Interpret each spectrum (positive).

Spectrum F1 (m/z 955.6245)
245.1536,2  309.2574,17(C23H33+)  310.2624,8  325.2530,4(C23H33O+)  327.2700,2  337.2508,6(C19H33N2O3+)  353.2455,2  355.2650,11(C24H35O2+)  356.2731,4  371.2563,2  373.2730,7(C19H37N2O5+)  460.3063,3  476.2994,18(C34H38NO+)  477.3035,5  478.3169,100(C27H44NO6+)  479.3185,37  480.3205,6  500.2925,2
ID: Best ion formula, uncertain: C54H87N2O12+. Estimated probability 0.51. tR 4.4 min.

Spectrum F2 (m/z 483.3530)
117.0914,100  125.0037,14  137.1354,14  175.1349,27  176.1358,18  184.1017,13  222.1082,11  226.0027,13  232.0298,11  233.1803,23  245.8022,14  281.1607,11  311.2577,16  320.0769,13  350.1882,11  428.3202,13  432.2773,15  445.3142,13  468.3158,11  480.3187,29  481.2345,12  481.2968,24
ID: Tentatively PPG (8), CC(O)COC(C)COC(C)COC(C)COC(C)COC(C)COC(C)COC(C)CO (C24H50O9, [M+H]+). tR 4.5 min.

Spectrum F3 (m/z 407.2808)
133.1023,15  145.1010,20(C11H13+)  159.1171,13(C12H15+)  161.1305,12  185.1283,12  197.1322,13  199.1480,12(C15H19+)  213.1624,25  243.1380,28  245.1547,14(C16H21O2+)  307.2452,41(C23H31+)  335.2387,32(C24H31O+ (loss of H8O4))  351.2363,16  353.2489,100(C24H33O2+ (loss of 3 H2O))  354.2533,33  369.2453,30  370.2433,15  371.2594,60(C24H35O3+ (loss of 2 H2O))  372.2598,16  389.2685,67(C24H37O4+ (loss of H2O))  390.2643,33  407.2812,30(precursor)
ID: Tentatively 3-alpha-7-beta-12-keto, CC(CCC(=O)O)C1CCC2C3C(O)CC4CC(O)CCC4(C)C3CC(=O)C12C (C24H38O5, [M+H]+). Class: Steroids and steroid derivatives. Estimated probability 0.55. tR 4.4 min.
Chance of each structure for C24H38O5 [M+H]+: 3-alpha-7-beta-12-keto, CC(CCC(=O)O)C1CCC2C3C(O)CC4CC(O)CCC4(C)C3CC(=O)C12C 0.55; 3alpha,12beta-Dihydroxy-11-oxo-5beta-cholan-24-oic Acid, CC(CCC(=O)O)C1CCC2C3CCC4CC(O)CCC4(C)C3C(=O)C(O)C12C 0.05; CC(CCC(=O)O)C1CC(=O)C2C3CCC4CC(O)CCC4(C)C3CC(O)C12C 0.04; none of these 0.36

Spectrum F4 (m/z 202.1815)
85.9686,2  86.0605,3(C4H8NO+)  103.0536,3  107.0852,2  114.9558,2  138.0897,1  141.1275,2  156.1765,9(C10H22N+ (loss of CH2O2))  156.9794,2  174.1857,52(C10H24NO+ (loss of CO))  175.1848,4  183.1759,3  184.1722,27  184.2087,3  202.1817,100(precursor)
ID: Ion C11H24NO2+, likely [M+H]+ of C11H23NO2; structure open. A better scan would help confirm this. Estimated probability 0.75. tR 4.4 min.

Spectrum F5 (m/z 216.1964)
87.0460,8  153.0907,4  156.1771,18  173.1752,4  174.1601,8  174.1858,93(C10H24NO+ (loss of C2H2O))  175.1841,7  216.1960,100(precursor)
ID: Ion C12H26NO2+, likely [M+H]+ of C12H25NO2; structure open. A better scan would help confirm this. Estimated probability 0.88. tR 4.5 min.
Chance of each structure for C12H25NO2 [M+H]+: CC(=O)NCCCCCCCCCCO (in silico) 0.12; CCCCCCCCN(CCO)C(C)=O (in silico) 0.03; none of these 0.85

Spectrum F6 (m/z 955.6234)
199.1481,3  201.1644,2  227.1776,3  309.2589,12(C23H33+)  310.2624,4  325.2563,2  337.2529,7(C24H33O+)  355.2641,11(C24H35O2+)  356.2676,4  371.2553,2  373.2739,7  460.3078,5(C27H42NO5+)  476.3026,18(C27H42NO6+)  477.3016,7  478.3179,100(C27H44NO6+)  479.3191,27  480.3255,5  500.2972,3
ID: Best ion formula, uncertain: C54H87N2O12+. Estimated probability 0.51. tR 4.4 min.

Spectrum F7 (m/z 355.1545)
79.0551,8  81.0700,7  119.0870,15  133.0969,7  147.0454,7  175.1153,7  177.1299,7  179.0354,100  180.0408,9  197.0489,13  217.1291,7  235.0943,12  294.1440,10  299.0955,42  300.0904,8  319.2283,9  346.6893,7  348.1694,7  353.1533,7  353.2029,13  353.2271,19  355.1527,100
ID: Fragments with one fitting formula: 119.0870 C9H11+, 81.0700 C6H9+, 79.0551 C6H7+. Formula: undetermined. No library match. tR 4.5 min.

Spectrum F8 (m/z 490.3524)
120.0664,5(C4H10NO3+)  161.1329,10(C12H17+)  178.1270,3  255.2121,9(C19H27+)  271.2050,3  273.2233,13(C19H29O+)  274.2266,3  383.2925,7  384.3015,3  410.3106,3  412.3232,13(C27H42NO2+ (loss of C2H6O3))  428.3167,4(C27H42NO3+ (loss of C2H6O2))  430.3314,48(C27H44NO3+ (loss of C2H4O2))  431.3366,16  454.3030,2  472.3074,9  472.3360,8  473.3091,3  473.3501,4  474.3180,3  488.3463,3  490.3533,100
ID: Ion C29H48NO5+, likely [M+H]+ of C29H47NO5; structure open. Class: Steroids and steroid derivatives. Estimated probability 0.89. tR 4.4 min.
Chance of each structure for C29H47NO5 [M+H]+: CC(=O)OC1CC(CO)CNC12OC1CC3C4CCC5CC(O)CCC5(C)C4CCC3(C)C1C2C (in silico) 0.15; CC(=O)OC1CCC2(C)C(CCC3C2CCC2(C)C3CC3OC4(NCC(CO)CC4O)C(C)C32)C1 (in silico) 0.03; none of these 0.82

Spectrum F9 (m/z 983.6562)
133.1002,3  199.1473,3  245.1546,3  308.2423,3  309.2611,15(C23H33+)  310.2611,7  325.2552,4  337.2528,5(C24H33O+)  355.2656,16(C24H35O2+)  356.2699,4  371.2610,3  373.2753,7(C24H37O3+)  474.3215,7  475.3269,5(C25H47O8+)  488.3342,4(C36H42N+)  490.3186,29(C28H44NO6+)  491.3177,10(C32H43O4+)  492.3328,100(C28H46NO6+)  493.3351,34  494.3410,7  512.2910,3  514.3098,4
ID: Best ion formula, uncertain: C56H91N2O12+. Estimated probability 0.64. tR 4.5 min.

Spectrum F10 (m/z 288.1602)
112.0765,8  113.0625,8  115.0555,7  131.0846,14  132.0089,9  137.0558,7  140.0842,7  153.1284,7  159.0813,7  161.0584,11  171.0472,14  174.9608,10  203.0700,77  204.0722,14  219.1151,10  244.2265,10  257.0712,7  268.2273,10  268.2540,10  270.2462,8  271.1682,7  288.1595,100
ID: Ion C17H22NO3+, likely [M+H]+ of C17H21NO3; structure open. tR 4.4 min.

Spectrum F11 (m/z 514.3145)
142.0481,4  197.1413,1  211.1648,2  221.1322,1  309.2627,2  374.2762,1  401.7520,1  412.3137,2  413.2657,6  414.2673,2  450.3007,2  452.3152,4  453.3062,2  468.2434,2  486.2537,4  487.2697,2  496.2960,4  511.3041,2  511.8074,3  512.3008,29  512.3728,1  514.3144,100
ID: The ion is C28H45NNaO6+. tR 4.5 min.

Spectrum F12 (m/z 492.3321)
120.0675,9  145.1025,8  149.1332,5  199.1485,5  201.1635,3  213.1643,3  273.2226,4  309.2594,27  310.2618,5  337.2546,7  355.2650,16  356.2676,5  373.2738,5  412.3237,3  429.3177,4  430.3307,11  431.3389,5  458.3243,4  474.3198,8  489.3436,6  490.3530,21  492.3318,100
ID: Best ion formula, uncertain: C28H46NO6+. A better scan would help confirm this. tR 4.5 min.

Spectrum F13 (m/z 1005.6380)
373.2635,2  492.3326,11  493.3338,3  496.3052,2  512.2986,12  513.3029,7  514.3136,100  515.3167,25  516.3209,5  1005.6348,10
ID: Ion C56H90N2NaO12+, likely [2M+Na]+ of C28H45NO6; structure open. Class: Steroids and steroid derivatives. Another ion of the same compound would help confirm this. Estimated probability 0.89. tR 4.5 min.

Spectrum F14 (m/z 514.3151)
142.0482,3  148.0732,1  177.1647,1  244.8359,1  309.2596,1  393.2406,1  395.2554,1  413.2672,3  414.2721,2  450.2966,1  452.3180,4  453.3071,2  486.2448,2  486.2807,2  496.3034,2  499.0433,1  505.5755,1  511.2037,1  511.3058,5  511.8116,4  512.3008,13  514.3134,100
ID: Best ion formula, uncertain: C28H45NNaO6+. A better scan would help confirm this. tR 4.5 min.

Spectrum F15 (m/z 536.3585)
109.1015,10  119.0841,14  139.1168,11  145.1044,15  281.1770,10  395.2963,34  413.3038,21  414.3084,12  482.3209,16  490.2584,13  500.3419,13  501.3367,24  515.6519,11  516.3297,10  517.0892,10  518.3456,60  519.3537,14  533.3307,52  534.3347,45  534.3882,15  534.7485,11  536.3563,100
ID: Neutral losses: 2 H2O to 500.3419. Fragments with one fitting formula: 109.1015 C8H13+. Formula: undetermined. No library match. tR 4.5 min.

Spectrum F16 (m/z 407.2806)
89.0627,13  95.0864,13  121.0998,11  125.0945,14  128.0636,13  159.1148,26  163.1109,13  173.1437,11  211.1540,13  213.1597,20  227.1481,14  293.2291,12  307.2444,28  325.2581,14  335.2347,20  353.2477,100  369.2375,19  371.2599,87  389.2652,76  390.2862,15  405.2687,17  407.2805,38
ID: Ion C24H39O5+, likely [M+H]+ of C24H38O5; structure open. tR 4.5 min.

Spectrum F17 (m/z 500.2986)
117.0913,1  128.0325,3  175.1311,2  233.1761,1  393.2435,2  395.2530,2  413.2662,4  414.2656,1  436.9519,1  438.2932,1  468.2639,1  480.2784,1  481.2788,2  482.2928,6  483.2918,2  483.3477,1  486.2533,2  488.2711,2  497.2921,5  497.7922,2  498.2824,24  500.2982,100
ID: The ion is C27H43NNaO6+. tR 4.4 min.

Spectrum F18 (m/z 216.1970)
87.0431,5  96.0506,3  111.0888,3  142.9961,7  155.9758,5  156.1756,18(C10H22N+ (loss of C2H4O2))  164.8074,5  168.9368,6  174.1859,100(C10H24NO+ (loss of C2H2O))  175.1896,10  185.1227,4  189.0466,2  189.0738,4  189.1090,3  198.1825,9  216.1971,91(precursor)
ID: Ion C12H26NO2+, likely [M+H]+ of C12H25NO2; structure open. A better scan would help confirm this. Estimated probability 0.74. tR 4.5 min.
Chance of each structure for C12H25NO2 [M+H]+: CC(=O)NCCCCCCCCCCO (in silico) 0.11; CCCCCCCCN(CCO)C(C)=O (in silico) 0.03; none of these 0.86

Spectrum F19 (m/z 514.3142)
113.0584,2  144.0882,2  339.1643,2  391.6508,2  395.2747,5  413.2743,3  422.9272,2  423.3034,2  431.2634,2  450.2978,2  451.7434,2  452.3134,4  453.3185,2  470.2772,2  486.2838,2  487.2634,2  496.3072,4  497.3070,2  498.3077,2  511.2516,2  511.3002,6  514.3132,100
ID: Best ion formula, uncertain: C28H45NNaO6+. A better scan would help confirm this. tR 4.5 min.

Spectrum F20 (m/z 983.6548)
120.0651,4  201.1631,3  213.1642,2  309.2595,22(C23H33+)  310.2622,6  337.2498,5(C19H33N2O3+)  355.2642,11(C24H35O2+)  356.2707,5  373.2778,5  428.3189,3  474.3252,6(C28H44NO5+)  488.3333,5(C36H42N+)  489.3530,2  490.3176,14(C28H44NO6+)  491.3201,7  492.3314,100  493.3360,27  494.3395,7  495.3377,3  514.3129,6(C37H40NO+)  515.3143,2
ID: Best ion formula, uncertain: C56H91N2O12+. Estimated probability 0.64. tR 4.5 min.

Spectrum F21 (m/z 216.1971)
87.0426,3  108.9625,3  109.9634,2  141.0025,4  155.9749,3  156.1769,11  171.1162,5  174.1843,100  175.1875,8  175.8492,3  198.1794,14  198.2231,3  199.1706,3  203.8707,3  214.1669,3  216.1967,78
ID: Best ion formula, uncertain: C12H26NO2+. A better scan would help confirm this. tR 4.5 min.

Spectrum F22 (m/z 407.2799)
145.1020,10(C11H13+)  159.1184,14(C12H15+)  197.1316,7  199.1474,8  211.1485,7(C16H19+)  213.1669,11  226.1648,7  231.1740,9  243.1393,25  271.1697,8  307.2440,20(C23H31+)  335.2366,15(C24H31O+ (loss of H8O4))  351.2304,18  353.2479,100(C24H33O2+ (loss of 3 H2O))  354.2506,18  369.2440,23  371.2590,48(C24H35O3+ (loss of 2 H2O))  372.2645,16  387.2566,15  389.2654,52  390.2747,7  407.2822,19(precursor)
ID: Ion C24H39O5+, likely [M+H]+ of C24H38O5; structure open. Class: Steroids and steroid derivatives. A better scan would help confirm this. Estimated probability 0.78. tR 4.4 min.
Chance of each structure for C24H38O5 [M+H]+: 3-alpha-7-beta-12-keto, CC(CCC(=O)O)C1CCC2C3C(O)CC4CC(O)CCC4(C)C3CC(=O)C12C 0.19; 3alpha,12beta-Dihydroxy-11-oxo-5beta-cholan-24-oic Acid, CC(CCC(=O)O)C1CCC2C3CCC4CC(O)CCC4(C)C3C(=O)C(O)C12C 0.06; 7-Ketodeoxycholic acid, CC(CCC(=O)O)C1CCC2C3C(=O)CC4CC(O)CCC4(C)C3CC(O)C12C 0.04; none of these 0.71

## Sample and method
Species: Homo sapiens
Mass spectrometer: maXis
Study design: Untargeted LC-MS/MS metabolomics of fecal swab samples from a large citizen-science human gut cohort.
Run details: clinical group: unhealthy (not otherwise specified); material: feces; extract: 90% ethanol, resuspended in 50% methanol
Project: AmericanGut3K dataset
